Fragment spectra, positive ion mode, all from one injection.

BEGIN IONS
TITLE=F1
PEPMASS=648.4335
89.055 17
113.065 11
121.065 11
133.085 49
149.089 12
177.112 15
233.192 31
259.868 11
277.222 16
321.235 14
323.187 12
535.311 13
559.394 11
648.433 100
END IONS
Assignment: Ion formula probably C34H63O11+. The selected precursor is its M+1 isotope peak. RT = 764 s

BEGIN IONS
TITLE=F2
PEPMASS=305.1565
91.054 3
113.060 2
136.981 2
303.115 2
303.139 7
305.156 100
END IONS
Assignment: Small ions: 91.054 C7H7+. Possible markers: 91.054 (benzyl or tropylium). Formula candidates: C18H25O2S+ (score 0.21, explains 68%). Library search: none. RT = 769 s

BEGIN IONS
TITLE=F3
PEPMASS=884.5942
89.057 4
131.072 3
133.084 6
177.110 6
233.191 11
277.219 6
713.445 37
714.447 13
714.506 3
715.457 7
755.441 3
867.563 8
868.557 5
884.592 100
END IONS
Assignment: Mass differences fit NH3 to 867.563. Formula: undetermined. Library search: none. RT = 777 s

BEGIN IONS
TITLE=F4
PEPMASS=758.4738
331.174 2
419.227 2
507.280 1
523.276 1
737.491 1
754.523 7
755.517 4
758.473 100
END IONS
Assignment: Composition C32H72NO18+; not identified further. This ion alone may not settle the call. RT = 778 s

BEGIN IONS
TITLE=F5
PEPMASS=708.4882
89.059 10 C4H9O2+
121.064 4 C8H9O+
133.084 12 C6H13O3+
149.097 3 C10H13O+
165.090 3 C10H13O2+
177.111 7
233.190 17
234.194 3
277.215 14 C18H29O2+
278.219 4
321.245 2
691.462 13 C36H67O12+ (loss of NH3)
692.464 8
708.488 100 C36H70NO12+ (precursor)
END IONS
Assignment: [M+NH4]+ of C36H66O12; best candidate, uncertain: Octoxynol-11, CC(C)(C)CC(C)(C)c1ccc(OCCOCCOCCOCCOCCOCCOCCOCCOCCOCCOCCO)cc1. Estimated probability 0.51. RT = 786 s.
Chance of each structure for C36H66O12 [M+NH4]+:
- Octoxynol-11, CC(C)(C)CC(C)(C)c1ccc(OCCOCCOCCOCCOCCOCCOCCOCCOCCOCCOCCO)cc1, p=51%
- CCCCCCCCc1ccc(OCCOCCOCCOCCOCCOCCOCCOCCOCCOCCOCCO)cc1, p=11%
- none of these, p=38%

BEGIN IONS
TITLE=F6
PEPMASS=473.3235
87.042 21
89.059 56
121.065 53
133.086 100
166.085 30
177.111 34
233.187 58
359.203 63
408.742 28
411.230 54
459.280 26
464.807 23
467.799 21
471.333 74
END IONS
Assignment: Small ions: 89.059 C4H9O2+. Possible markers: 89.059 (polyethylene glycol unit). Formula: undetermined. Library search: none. RT = 786 s

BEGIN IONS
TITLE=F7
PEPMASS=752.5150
89.059 8 C4H9O2+
121.065 3 C8H9O+
133.086 7 C6H13O3+
135.080 2 C9H11O+
147.079 4 C10H11O+
149.096 1 C10H13O+
165.092 3 C10H13O2+
177.112 3
233.190 14
234.195 3
277.216 12 C18H29O2+
735.489 12 C38H71O13+ (loss of NH3)
736.496 6
752.514 100 C38H74NO13+ (precursor)
END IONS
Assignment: [M+NH4]+ of C38H70O13; a weak lead is CC(C)(C)CC(C)(C)c1ccc(OCCOCCOCCOCCOCCOCCOCCOCCOCCOCCOCCOCCO)cc1 or something close to it. Estimated probability 0.52. RT = 787 s.
Chance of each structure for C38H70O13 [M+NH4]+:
- CC(C)(C)CC(C)(C)c1ccc(OCCOCCOCCOCCOCCOCCOCCOCCOCCOCCOCCOCCO)cc1, p=47%
- CCCCCCCCc1ccc(OCCOCCOCCOCCOCCOCCOCCOCCOCCOCCOCCOCCO)cc1, p=12%
- none of these, p=41%

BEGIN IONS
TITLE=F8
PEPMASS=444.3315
89.057 4
121.064 7 C8H9O+
133.085 13
165.091 6 C10H13O2+
233.188 6
277.217 5
315.179 64 C16H27O6+ (*c1ccc(OCCOCCOCCOCCOCCO)cc1)
316.186 4
427.305 100 C24H43O6+ (loss of NH3)
428.307 15
444.332 34 C24H46NO6+ (precursor)
END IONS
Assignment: [M+NH4]+ of C24H42O6, probably CC(C)(C)CC(C)(C)c1ccc(OCCOCCOCCOCCOCCO)cc1. Class: Benzene and substituted derivatives. Estimated probability 0.75. RT = 790 s.
Chance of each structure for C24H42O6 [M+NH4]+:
- CC(C)(C)CC(C)(C)c1ccc(OCCOCCOCCOCCOCCO)cc1, p=75%
- CCCCCC(C)(C)c1ccc(OCCOCCOCCOCCOCCO)cc1, p=5%
- none of these, p=20%

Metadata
Source: Citrus sinensis
Mass spectrometer: maXis 4G
Study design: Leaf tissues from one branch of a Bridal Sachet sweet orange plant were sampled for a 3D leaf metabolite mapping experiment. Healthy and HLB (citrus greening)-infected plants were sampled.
Extract: ethanol (100%)
Material: leaf
Title: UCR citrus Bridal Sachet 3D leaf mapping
Tags: citrus, orange, HLB, greening, leaf
